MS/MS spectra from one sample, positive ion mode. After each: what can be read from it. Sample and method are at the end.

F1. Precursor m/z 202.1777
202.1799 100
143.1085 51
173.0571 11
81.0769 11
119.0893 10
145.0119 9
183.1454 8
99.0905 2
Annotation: Ion formula C11H24NO2+; adduct and structure open. A better scan would help confirm this. Estimated probability 0.94. RT 162 s.
Fragment ions: 202.1799 C11H24NO2+ (precursor); 143.1085 C8H15O2+

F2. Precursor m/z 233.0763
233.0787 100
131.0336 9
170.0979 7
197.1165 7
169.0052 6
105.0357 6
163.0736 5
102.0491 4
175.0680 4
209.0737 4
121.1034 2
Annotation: Ion formula probably C11H14NaO4+. Another ion of the same compound would help confirm this. RT 232 s.

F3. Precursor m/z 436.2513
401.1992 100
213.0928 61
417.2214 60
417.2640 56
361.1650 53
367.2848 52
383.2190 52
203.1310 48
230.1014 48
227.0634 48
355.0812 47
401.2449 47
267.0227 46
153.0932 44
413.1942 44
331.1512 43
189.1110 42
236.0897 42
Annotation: Ion formula C20H38NO9+; adduct and structure open. Another ion of the same compound would help confirm this. RT 248 s.

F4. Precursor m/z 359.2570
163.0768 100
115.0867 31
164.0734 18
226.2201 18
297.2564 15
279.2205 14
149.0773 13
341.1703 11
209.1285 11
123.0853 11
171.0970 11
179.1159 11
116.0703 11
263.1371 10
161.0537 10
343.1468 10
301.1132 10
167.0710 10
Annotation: Ion formula probably C23H35O3+. Much of the strong signal is not assigned to this ion. RT 282 s.

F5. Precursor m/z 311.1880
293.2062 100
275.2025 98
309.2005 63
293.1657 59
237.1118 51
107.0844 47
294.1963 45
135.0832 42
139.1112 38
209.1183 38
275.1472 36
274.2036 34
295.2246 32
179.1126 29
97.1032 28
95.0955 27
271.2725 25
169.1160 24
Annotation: Ion formula probably C17H27O5+. A better scan would help confirm this. Much of the strong signal is not assigned to this ion. RT 293 s.

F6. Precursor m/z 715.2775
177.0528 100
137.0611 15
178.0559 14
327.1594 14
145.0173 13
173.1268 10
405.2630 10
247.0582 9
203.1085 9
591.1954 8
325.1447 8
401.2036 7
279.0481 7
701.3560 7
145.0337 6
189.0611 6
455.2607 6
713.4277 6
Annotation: [M+H]+ of C40H42O12; best candidate, uncertain: COc1cc(C=CC(=O)OCC(Cc2ccc(O)c(OC)c2)C(COC(=O)C=Cc2ccc(O)c(OC)c2)Cc2ccc(O)c(OC)c2)ccc1O. Likely class: Dibenzylbutane lignans. A better scan would help confirm this. Estimated probability 0.58. RT 315 s.
Fragment ions: 327.1594 C20H23O4+; 325.1447 C20H21O4+; 279.0481 C13H11O7+; 247.0582 C13H11O5+; 203.1085 C13H15O2+; 177.0528 C10H9O3+; 137.0611 C8H9O2+
Structure candidates for C40H42O12 [M+H]+, most likely first: COc1cc(C=CC(=O)OCC(Cc2ccc(O)c(OC)c2)C(COC(=O)C=Cc2ccc(O)c(OC)c2)Cc2ccc(O)c(OC)c2)ccc1O, p=58%; COc1ccc(C=CC(=O)OCC(Cc2ccc(O)c(OC)c2)C(COC(=O)C=Cc2ccc(O)c(OC)c2)Cc2ccc(O)c(OC)c2)cc1O, p=4%; none of these, p=38%

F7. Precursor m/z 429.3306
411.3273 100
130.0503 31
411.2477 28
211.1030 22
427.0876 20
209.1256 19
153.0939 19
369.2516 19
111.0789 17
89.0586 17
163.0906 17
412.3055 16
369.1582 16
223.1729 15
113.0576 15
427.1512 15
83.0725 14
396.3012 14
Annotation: Mass differences fit NH3 to 412.3055. Fragments with one fitting formula: 89.0586 C4H9O2+. Often a marker: 89.0586 (polyethylene glycol unit); isomers are possible. RT 324 s.

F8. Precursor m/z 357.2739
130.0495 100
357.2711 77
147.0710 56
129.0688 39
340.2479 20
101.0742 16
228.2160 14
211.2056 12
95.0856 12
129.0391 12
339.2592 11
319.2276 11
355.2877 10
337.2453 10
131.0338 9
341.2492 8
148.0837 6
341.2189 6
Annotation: Likely Gln-C14:0, CCCCCCCCCCCCCC(=O)NC(CCC(N)=O)C(=O)O or a close isomer (C19H36N2O4, [M+H]+). Estimated probability 0.74. RT 335 s.
Fragment ions: 357.2711 C19H37N2O4+ (precursor); 340.2479 C19H34NO4+; 211.2056 C14H27O+; 131.0338 C5H7O4+; 130.0495 C5H8NO3+; 129.0688 C10H9+; 95.0856 C7H11+
Structure candidates for C19H36N2O4 [M+H]+, most likely first: Gln-C14:0, CCCCCCCCCCCCCC(=O)NC(CCC(N)=O)C(=O)O, p=40%; 5-amino-5-oxo-4-(tetradecanoylamino)pentanoic acid, CCCCCCCCCCCCCC(=O)NC(CCC(=O)O)C(N)=O, p=10%; none of these, p=50%

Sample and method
Source: Homo sapiens
Mass spectrometer: maXis
Study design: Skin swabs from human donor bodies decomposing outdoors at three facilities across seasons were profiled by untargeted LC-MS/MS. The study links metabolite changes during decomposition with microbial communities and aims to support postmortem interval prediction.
Treatment: decomposition of donor body outdoors
Clinical group: deceased
Material: skin swab
Extract: 80% methanol
Method: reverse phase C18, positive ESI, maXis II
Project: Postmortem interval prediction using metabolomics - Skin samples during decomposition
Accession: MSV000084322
